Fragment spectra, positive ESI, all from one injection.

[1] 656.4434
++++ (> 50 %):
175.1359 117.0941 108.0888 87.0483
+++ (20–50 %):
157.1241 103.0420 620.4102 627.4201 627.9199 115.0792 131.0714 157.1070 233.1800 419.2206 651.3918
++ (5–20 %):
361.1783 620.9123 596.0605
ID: No annotation. Observed at 477 s.

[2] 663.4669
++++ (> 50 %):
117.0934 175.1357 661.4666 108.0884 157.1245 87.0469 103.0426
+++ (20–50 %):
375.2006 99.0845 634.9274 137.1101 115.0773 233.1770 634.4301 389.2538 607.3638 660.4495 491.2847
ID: Small ions: 157.1245 C9H17O2+, 115.0773 C6H11O2+. Observed at 493 s.

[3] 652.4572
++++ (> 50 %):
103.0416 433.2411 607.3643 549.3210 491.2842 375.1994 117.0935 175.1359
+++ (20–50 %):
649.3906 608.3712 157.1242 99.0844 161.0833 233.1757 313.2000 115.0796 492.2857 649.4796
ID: Small ions: 157.1242 C9H17O2+. Observed at 495 s.

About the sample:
Organism or sample type: Mus musculus
Mass spectrometer: impact
Study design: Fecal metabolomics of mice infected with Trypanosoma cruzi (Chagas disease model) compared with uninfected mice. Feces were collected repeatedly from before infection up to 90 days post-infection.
This injection: treatment: uninfected control; infection phase: post; extract: 50% methanol; health: healthy; method: LC-MS C18 positive ESI, maXis Impact; time: day 35 post-infection; material: feces; latitude and longitude as deposited: 32.84 N, 117.26 W
